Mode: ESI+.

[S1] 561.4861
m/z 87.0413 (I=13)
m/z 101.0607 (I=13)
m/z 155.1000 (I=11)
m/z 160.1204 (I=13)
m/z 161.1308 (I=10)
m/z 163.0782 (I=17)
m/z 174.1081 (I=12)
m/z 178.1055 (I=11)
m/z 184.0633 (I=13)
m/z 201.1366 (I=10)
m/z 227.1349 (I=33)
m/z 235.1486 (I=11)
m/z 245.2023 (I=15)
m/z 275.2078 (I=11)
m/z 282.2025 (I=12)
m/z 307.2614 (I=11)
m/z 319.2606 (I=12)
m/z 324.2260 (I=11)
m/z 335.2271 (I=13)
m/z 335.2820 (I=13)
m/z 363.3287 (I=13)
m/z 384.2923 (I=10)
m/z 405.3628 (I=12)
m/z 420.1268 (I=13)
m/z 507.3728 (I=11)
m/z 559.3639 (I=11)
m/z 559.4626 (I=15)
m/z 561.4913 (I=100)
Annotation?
Tentative composition C36H65O4+. This ion alone may not settle the call. Some main peaks are unassigned, so the spectrum may be mixed. It comes off at 365 s.

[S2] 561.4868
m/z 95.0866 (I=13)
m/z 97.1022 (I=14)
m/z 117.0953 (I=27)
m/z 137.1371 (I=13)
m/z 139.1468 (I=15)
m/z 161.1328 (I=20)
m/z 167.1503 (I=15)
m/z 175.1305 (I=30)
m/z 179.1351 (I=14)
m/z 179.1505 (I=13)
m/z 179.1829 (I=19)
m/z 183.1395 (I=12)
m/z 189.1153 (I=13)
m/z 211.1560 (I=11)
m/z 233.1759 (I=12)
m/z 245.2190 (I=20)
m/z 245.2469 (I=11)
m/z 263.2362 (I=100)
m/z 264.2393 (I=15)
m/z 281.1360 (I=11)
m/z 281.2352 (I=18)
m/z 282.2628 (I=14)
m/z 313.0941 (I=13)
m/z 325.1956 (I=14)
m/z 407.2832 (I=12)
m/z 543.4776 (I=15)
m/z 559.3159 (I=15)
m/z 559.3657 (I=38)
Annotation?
Tentative composition C36H65O4+. It comes off at 440 s.

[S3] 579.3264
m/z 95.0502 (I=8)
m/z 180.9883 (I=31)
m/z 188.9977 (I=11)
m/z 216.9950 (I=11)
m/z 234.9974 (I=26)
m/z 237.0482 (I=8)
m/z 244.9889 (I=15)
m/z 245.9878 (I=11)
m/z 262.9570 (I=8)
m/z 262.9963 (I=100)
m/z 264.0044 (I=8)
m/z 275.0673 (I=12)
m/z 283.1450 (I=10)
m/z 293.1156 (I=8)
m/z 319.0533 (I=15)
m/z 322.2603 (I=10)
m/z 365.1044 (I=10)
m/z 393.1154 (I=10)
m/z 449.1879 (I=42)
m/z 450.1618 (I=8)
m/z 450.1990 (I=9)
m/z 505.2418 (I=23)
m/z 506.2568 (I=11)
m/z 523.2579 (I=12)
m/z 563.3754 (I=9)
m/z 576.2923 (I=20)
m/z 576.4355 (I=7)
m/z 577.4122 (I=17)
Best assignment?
Tentative composition C28H52O10P+. A better scan would help confirm this. It comes off at 451 s.

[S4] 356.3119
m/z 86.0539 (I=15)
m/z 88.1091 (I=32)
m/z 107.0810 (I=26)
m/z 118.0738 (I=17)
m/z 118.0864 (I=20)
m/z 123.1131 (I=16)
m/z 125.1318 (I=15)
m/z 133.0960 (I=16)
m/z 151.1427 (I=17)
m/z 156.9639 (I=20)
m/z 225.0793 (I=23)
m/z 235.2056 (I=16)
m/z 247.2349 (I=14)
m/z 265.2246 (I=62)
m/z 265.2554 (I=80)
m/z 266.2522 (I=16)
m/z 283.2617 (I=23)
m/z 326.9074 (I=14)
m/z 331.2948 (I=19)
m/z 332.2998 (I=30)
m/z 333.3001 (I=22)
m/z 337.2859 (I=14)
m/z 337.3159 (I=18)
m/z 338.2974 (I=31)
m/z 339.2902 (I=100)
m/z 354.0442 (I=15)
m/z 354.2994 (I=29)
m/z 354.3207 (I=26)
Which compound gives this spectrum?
The ion is C21H42NO3+. A better scan would help confirm this. It comes off at 443 s.

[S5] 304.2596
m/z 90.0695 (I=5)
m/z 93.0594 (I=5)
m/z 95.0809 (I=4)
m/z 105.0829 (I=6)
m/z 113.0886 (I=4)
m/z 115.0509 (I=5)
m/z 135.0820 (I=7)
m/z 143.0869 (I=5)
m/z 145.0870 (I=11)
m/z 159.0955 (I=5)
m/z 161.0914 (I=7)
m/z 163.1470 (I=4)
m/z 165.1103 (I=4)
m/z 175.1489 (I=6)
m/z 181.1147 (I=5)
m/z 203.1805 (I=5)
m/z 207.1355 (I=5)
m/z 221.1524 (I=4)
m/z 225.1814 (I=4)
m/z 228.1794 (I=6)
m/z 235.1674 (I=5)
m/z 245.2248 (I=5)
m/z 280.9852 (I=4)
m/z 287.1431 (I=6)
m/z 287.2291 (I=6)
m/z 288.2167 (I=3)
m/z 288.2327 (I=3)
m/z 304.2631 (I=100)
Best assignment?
Tentative composition C20H34NO+. A better scan would help confirm this. It comes off at 435 s.

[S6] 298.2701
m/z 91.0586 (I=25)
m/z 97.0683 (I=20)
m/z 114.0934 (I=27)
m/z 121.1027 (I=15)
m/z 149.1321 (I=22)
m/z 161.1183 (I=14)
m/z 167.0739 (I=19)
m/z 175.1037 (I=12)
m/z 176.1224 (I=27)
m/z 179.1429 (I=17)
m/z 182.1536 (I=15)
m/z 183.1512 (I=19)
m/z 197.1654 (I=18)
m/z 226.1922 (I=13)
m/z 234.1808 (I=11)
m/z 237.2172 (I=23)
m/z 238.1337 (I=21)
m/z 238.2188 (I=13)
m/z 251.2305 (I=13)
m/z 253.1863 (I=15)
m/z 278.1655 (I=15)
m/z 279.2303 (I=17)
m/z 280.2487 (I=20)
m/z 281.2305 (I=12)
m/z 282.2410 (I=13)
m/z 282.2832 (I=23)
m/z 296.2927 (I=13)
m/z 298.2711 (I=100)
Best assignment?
Tentative composition C18H36NO2+. A better scan would help confirm this. Some main peaks are unassigned, so the spectrum may be mixed. It comes off at 434 s.

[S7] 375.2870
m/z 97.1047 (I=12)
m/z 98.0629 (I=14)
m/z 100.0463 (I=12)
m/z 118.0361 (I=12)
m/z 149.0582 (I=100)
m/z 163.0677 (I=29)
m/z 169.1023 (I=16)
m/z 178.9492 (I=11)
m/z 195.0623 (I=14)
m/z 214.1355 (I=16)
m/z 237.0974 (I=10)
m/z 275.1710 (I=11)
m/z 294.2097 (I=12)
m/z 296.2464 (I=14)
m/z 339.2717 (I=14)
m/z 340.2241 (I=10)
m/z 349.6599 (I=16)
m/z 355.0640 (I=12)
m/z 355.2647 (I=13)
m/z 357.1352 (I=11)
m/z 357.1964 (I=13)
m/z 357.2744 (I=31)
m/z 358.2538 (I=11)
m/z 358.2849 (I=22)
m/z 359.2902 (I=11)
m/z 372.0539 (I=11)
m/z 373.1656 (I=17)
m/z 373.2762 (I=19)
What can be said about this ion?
Tentative composition C24H39O3+. It comes off at 323 s.

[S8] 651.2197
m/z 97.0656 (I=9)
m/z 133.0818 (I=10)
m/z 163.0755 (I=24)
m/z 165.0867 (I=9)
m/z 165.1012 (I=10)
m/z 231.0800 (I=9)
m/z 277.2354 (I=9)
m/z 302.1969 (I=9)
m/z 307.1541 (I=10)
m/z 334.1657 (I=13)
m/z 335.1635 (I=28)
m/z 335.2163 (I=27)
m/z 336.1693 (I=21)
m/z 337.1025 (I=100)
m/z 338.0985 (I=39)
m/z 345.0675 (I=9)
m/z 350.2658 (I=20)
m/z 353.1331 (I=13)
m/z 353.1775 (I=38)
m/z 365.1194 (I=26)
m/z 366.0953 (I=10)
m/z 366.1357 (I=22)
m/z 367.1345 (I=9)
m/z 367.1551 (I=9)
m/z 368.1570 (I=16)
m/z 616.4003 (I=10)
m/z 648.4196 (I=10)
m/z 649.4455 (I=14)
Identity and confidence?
The ion is C36H36NaO10+. A better scan would help confirm this. It comes off at 364 s.
Peak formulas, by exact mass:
  97.0656 C6H9O+
  163.0755 C10H11O2+

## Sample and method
Sample origin: Homo sapiens
Mass spectrometer: maXis
Treatment: decomposition of donor body outdoors
Method: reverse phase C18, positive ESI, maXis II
Clinical group: deceased
Material: skin swab
Extract: 80% methanol
Dataset: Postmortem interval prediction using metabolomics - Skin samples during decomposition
